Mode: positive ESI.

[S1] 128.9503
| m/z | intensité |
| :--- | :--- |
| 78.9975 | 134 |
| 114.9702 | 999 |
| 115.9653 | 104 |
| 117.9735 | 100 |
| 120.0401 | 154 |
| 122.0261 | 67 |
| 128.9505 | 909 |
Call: Reads as iron adduct ion (FeC2H3NO2+). Estimated probability 0.96. Eluted at 10.4 min.

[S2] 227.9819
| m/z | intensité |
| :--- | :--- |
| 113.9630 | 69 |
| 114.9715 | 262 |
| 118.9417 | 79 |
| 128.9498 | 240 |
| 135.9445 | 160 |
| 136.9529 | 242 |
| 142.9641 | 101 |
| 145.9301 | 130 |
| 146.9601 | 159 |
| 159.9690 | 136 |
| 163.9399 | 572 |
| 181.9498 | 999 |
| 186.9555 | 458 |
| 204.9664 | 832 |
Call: Likely inorganic or metal-containing ion. Estimated probability 0.80. Eluted at 10.4 min.

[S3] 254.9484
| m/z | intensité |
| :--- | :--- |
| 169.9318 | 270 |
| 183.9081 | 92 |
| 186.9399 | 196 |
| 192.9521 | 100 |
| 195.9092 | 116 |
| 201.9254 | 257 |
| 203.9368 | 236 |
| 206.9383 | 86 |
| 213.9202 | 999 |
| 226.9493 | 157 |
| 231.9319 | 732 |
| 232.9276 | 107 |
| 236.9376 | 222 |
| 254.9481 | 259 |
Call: Likely inorganic or metal-containing ion. Estimated probability 0.80. Eluted at 10.4 min.

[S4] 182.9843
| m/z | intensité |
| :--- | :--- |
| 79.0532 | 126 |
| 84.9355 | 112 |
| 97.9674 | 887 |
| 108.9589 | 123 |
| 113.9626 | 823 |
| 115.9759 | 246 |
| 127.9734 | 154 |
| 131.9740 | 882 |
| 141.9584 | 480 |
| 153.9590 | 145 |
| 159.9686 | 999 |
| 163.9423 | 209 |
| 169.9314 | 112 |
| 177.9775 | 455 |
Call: Likely inorganic or metal-containing ion. Estimated probability 0.80. Eluted at 10.4 min.

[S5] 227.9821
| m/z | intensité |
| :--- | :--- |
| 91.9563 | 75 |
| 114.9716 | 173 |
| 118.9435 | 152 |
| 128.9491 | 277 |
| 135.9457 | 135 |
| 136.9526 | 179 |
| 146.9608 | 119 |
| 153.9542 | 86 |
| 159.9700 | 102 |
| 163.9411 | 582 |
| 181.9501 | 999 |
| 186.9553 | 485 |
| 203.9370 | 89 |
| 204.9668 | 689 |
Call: Likely inorganic or metal-containing ion. Estimated probability 0.80. Eluted at 10.4 min.

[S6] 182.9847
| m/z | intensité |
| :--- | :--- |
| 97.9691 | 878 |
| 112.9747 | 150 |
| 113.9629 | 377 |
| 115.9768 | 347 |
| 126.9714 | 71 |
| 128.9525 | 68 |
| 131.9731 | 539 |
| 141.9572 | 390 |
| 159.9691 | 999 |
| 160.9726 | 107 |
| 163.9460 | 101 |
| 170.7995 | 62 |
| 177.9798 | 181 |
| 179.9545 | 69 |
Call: Likely inorganic or metal-containing ion. Estimated probability 0.80. Eluted at 10.4 min.

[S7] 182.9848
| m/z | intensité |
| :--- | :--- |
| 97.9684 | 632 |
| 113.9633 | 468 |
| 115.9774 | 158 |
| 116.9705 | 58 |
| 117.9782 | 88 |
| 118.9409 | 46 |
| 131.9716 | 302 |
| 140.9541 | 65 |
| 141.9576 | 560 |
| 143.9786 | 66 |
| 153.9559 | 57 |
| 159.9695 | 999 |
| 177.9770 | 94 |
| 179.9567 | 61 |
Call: Likely inorganic or metal-containing ion. Estimated probability 0.80. Eluted at 10.4 min.

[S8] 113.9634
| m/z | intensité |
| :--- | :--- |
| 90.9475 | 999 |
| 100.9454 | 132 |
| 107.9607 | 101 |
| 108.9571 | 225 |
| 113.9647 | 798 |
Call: Reads as iron adduct ion (FeC2H4NO+). A better scan would help confirm this. Estimated probability 0.94. Eluted at 10.4 min.

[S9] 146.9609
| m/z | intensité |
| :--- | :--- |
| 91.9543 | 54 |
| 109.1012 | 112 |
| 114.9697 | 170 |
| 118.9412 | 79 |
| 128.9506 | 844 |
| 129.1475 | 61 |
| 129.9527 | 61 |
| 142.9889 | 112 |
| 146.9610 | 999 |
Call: Likely inorganic or metal-containing ion. Estimated probability 0.80. Eluted at 10.4 min.

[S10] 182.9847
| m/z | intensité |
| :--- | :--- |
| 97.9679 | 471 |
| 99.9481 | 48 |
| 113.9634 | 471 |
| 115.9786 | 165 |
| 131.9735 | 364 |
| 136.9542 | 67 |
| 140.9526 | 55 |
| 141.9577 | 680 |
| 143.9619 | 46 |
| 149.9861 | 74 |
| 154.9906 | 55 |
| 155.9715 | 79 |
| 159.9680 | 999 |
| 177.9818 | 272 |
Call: Likely inorganic or metal-containing ion. Estimated probability 0.80. Eluted at 10.4 min.

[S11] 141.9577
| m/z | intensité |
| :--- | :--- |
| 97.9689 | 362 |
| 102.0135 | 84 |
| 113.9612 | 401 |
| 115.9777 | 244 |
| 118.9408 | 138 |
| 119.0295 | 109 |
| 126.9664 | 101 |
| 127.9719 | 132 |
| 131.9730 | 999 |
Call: Likely inorganic or metal-containing ion. Estimated probability 0.80. Eluted at 10.4 min.

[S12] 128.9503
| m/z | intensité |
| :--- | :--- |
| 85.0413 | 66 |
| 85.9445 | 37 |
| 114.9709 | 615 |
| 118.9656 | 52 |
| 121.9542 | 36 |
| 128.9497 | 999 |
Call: Ion formula probably C2H3Cl2O2+. A better scan would help confirm this. Eluted at 10.5 min.

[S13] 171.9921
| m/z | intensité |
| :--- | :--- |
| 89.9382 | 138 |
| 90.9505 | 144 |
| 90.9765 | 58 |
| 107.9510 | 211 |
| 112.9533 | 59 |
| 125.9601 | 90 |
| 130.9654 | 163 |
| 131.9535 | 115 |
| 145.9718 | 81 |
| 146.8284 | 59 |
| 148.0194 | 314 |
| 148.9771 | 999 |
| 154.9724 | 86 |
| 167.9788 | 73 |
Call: Likely inorganic or metal-containing ion. Estimated probability 0.80. Eluted at 10.5 min.

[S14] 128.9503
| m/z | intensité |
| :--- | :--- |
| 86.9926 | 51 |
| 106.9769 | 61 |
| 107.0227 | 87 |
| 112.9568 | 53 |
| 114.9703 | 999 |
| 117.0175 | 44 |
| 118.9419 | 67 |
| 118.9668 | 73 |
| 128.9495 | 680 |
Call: Ion formula probably C2H3Cl2O2+. A better scan would help confirm this. Some main peaks are unassigned, so the spectrum may be mixed. Eluted at 10.5 min.

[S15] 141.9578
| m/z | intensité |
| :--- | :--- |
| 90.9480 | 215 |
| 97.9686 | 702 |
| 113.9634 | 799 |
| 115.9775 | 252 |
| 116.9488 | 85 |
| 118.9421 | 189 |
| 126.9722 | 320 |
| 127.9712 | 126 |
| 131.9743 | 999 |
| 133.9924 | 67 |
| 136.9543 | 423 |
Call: Likely inorganic or metal-containing ion. Estimated probability 0.80. Eluted at 10.5 min.

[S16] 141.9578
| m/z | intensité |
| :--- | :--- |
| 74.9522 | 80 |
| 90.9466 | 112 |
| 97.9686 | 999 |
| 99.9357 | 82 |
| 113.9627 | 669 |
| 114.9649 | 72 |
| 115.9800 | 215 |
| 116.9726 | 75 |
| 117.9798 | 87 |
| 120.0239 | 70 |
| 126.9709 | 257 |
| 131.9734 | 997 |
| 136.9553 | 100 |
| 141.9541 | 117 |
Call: Likely inorganic or metal-containing ion. Estimated probability 0.80. Eluted at 10.5 min.

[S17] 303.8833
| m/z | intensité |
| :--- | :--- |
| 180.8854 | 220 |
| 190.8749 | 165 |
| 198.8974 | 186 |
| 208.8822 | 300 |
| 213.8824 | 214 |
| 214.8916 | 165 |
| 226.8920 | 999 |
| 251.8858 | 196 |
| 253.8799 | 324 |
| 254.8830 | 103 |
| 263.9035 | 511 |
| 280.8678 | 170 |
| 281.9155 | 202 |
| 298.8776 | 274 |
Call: Ion formula probably C4H5Cl2KNO6S+. A better scan would help confirm this. Eluted at 10.5 min.

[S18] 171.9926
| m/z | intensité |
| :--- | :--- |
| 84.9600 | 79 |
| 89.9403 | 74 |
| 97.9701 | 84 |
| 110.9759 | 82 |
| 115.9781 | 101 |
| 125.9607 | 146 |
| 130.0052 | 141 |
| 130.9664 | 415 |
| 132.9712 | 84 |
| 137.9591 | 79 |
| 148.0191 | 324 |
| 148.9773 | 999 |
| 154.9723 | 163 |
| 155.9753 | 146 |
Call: Likely inorganic or metal-containing ion. Estimated probability 0.80. Eluted at 10.5 min.

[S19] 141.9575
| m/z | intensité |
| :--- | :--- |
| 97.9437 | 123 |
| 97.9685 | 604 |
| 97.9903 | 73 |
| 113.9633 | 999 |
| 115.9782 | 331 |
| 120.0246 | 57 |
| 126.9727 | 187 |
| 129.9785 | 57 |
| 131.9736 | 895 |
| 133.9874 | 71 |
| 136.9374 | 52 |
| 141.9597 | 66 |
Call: Likely inorganic or metal-containing ion. Estimated probability 0.80. Eluted at 10.5 min.

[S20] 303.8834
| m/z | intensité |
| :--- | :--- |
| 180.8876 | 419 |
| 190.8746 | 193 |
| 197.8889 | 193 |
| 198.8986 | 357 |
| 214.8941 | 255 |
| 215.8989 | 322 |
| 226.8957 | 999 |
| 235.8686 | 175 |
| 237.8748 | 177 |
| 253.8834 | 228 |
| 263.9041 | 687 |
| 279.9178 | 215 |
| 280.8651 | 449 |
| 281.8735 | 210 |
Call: Ion formula probably C4H5Cl2KNO6S+. A better scan would help confirm this. Some main peaks are unassigned, so the spectrum may be mixed. Eluted at 10.5 min.

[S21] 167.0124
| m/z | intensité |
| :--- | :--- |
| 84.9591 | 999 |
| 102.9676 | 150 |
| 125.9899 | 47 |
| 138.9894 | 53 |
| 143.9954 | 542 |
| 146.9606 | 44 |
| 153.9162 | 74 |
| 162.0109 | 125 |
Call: Likely inorganic or metal-containing ion. Estimated probability 0.80. Eluted at 10.5 min.

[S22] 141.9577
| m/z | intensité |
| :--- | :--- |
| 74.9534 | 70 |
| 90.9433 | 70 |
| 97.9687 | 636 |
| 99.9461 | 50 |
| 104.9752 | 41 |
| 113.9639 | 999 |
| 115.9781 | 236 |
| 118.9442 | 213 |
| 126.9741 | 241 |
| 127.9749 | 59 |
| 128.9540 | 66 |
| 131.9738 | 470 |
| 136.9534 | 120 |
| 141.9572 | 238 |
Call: Likely inorganic or metal-containing ion. Estimated probability 0.80. Eluted at 10.5 min.

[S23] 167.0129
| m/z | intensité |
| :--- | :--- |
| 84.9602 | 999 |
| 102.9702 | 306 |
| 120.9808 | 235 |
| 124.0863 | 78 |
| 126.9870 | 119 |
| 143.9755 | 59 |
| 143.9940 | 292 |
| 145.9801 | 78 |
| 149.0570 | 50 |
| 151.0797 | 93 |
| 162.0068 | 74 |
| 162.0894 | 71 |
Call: Likely inorganic or metal-containing ion. Estimated probability 0.80. Eluted at 10.5 min.

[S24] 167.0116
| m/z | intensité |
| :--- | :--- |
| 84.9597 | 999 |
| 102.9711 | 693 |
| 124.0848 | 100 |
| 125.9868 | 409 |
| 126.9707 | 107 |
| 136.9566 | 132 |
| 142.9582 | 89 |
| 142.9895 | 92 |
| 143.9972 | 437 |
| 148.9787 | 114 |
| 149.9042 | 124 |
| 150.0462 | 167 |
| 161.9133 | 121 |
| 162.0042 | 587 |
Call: Reads as calcium adduct ion (CaC5H7N2O2+). Estimated probability 0.86. Eluted at 10.5 min.

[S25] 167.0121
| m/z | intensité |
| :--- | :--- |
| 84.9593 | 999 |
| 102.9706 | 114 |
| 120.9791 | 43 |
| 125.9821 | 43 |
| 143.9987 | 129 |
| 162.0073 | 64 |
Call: Likely inorganic or metal-containing ion. Estimated probability 0.80. Eluted at 10.5 min.

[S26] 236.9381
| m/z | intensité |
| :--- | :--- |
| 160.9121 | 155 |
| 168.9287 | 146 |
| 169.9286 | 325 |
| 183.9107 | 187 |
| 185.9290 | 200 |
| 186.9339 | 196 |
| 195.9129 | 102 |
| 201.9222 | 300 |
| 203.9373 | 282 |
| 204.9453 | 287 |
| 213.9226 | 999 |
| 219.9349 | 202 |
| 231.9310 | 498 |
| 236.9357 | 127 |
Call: Likely inorganic or metal-containing ion. Estimated probability 0.80. Eluted at 10.5 min.

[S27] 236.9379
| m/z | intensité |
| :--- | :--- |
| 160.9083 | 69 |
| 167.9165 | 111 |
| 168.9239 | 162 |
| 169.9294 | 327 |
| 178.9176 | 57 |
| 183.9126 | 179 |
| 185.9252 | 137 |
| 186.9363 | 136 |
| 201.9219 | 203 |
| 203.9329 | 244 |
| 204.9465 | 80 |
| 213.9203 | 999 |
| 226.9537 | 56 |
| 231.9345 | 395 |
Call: Likely inorganic or metal-containing ion. Estimated probability 0.80. Eluted at 10.6 min.

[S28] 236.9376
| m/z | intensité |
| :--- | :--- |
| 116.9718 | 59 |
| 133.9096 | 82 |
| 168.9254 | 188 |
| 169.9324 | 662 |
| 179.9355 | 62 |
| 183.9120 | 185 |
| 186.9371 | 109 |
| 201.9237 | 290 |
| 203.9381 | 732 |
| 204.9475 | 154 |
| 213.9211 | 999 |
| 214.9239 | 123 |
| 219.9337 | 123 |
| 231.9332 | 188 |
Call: Likely inorganic or metal-containing ion. Estimated probability 0.80. Eluted at 10.6 min.

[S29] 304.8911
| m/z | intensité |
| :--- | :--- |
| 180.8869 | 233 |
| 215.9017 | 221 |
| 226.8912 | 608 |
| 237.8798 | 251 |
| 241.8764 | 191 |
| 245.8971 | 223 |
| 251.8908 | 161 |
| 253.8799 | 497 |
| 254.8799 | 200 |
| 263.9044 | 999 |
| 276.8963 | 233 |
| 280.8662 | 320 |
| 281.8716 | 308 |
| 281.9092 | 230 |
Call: Likely inorganic or metal-containing ion. A better scan would help confirm this. Estimated probability 0.75. Eluted at 10.6 min.

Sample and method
Organism: Homo sapiens
MS platform: maXis
Sample: extract: 90% ethanol; material: feces (swab extract)
Dataset: AMG 500 09202016
